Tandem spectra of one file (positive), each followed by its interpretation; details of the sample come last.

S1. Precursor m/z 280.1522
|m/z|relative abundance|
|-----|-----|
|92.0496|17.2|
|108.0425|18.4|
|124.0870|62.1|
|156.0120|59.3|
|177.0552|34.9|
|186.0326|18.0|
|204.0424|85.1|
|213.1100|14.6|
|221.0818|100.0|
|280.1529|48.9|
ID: No confident match or formula. Eluted at 135 s.

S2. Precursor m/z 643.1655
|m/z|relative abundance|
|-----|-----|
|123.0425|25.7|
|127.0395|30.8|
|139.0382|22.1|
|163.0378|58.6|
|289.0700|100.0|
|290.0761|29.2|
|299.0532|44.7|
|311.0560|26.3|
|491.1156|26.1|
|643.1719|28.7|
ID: C31H31O15+; most likely C31H30O15 as [M+H]+. No structure assigned. Estimated probability 0.75. Eluted at 161 s.
Structure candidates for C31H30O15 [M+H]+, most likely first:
- O=C(C=Cc1ccc(O)c(O)c1)OC1CC(O)(C(=O)O)CC(O)C1OC(=O)C1C2OC(CO)(C=CC2=O)C1c1ccc(O)c(O)c1 30%
- O=C(C=Cc1ccc(O)c(O)c1)OC1C(O)CC(O)(C(=O)O)CC1OC(=O)C1C2OC(CO)(C=CC2=O)C1c1ccc(O)c(O)c1 30%
- other 40%
Assigned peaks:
- 127.0395 = C6H7O3+
- 139.0382 = C7H7O3+
- 163.0378 = C9H7O3+
- 289.0700 = C15H13O6+
- 299.0532 = C16H11O6+
- 491.1156 = C23H23O12+ (loss of C8H8O3)

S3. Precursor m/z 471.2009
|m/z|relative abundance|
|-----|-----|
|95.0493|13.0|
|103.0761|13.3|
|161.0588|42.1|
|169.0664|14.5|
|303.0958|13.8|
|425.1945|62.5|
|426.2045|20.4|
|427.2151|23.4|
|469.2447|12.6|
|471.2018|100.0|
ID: [M+H]+ of C26H30O8; best candidate, uncertain: Limonin, CC1(C)OC2CC(=O)OCC23C1CC(=O)C1(C)C3CCC2(C)C(c3ccoc3)OC(=O)C3OC321. Eluted at 172 s.

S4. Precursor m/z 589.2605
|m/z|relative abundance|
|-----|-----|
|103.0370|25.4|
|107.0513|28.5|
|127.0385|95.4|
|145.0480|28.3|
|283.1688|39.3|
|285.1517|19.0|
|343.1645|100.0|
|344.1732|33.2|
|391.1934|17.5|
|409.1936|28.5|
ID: Ion formula probably C31H41O11+. This scan alone may not settle the call. Eluted at 222 s.

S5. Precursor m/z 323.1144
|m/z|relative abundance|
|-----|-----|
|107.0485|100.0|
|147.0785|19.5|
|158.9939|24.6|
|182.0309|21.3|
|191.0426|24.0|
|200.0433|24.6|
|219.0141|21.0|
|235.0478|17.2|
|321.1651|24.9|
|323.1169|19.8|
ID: No confident match or formula. Eluted at 223 s.

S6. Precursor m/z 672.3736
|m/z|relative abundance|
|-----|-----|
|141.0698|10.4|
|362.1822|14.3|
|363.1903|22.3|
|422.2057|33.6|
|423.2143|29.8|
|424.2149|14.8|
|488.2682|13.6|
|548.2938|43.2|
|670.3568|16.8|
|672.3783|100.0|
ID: Small ions: 141.0698 C11H9+. Eluted at 224 s.

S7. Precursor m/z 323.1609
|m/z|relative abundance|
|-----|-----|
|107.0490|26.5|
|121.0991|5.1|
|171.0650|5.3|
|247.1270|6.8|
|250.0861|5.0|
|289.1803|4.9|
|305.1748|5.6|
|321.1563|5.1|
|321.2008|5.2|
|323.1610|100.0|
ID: [M+Na]+ of C19H24O3; best candidate, uncertain: Centrolobol, Oc1ccc(CCCCC(O)CCc2ccc(O)cc2)cc1. Eluted at 251 s.

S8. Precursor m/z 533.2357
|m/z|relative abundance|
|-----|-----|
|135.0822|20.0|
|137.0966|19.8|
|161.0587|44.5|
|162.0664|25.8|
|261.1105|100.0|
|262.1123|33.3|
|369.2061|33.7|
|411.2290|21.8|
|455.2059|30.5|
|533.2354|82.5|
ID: Ion formula probably C26H38NaO10+. Estimated probability 0.73. Eluted at 263 s.
Assigned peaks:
- 137.0966 = C9H13O+
- 161.0587 = C10H9O2+
- 162.0664 = C10H10O2+•
- 369.2061 = C23H29O4+ (loss of C3H9NaO6)
- 455.2059 = C26H31O7+ (loss of H7NaO3)
- 533.2354 = C26H38NaO10+ precursor

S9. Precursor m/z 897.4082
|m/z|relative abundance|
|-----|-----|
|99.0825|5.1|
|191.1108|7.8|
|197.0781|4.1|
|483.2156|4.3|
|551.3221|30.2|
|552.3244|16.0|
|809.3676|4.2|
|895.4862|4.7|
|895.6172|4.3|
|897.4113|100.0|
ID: Ion formula probably C42H66NaO19+. Estimated probability 0.59. Eluted at 464 s.
Assigned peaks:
- 197.0781 = C8H14NaO4+
- 483.2156 = C31H31O5+
- 551.3221 = C30H47O9+
- 552.3244 = C28H49NaO9+•
- 897.4113 = C42H66NaO19+ precursor

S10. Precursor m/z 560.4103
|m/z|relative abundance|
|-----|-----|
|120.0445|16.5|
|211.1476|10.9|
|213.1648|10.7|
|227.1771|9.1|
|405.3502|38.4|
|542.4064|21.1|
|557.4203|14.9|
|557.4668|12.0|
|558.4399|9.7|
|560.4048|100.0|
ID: Ion formula probably C37H54NO3+. This scan alone may not settle the call. Eluted at 520 s.

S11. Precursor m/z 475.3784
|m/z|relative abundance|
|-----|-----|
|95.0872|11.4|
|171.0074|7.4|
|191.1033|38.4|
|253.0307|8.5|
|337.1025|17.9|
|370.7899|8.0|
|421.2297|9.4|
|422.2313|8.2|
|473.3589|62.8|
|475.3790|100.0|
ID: Ion formula probably C30H51O4+. Eluted at 530 s.

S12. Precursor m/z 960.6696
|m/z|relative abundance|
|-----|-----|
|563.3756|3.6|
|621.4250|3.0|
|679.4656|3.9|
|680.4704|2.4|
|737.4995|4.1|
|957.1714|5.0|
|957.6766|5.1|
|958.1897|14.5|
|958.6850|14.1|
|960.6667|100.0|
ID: Not annotated. Eluted at 581 s.

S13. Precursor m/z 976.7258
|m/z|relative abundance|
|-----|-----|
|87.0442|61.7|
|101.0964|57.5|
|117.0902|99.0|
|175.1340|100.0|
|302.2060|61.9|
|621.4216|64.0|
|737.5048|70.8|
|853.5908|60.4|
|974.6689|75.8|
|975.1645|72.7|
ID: Small ions: 101.0964 C6H13O+, 87.0442 C4H7O2+. Eluted at 603 s.

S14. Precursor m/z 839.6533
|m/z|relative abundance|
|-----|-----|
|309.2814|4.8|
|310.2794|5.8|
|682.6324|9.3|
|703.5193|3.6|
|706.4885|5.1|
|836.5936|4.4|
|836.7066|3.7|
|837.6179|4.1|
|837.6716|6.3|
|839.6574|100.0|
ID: Not annotated. Eluted at 639 s.

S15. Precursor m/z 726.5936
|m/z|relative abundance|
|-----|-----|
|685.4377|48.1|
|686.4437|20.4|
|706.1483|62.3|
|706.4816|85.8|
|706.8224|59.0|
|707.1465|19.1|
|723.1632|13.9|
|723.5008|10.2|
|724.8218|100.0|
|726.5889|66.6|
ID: No confident match or formula. Eluted at 640 s.

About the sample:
Species: Homo sapiens
MS platform: maXis
Material: feces
Data set: Danone fermentation study
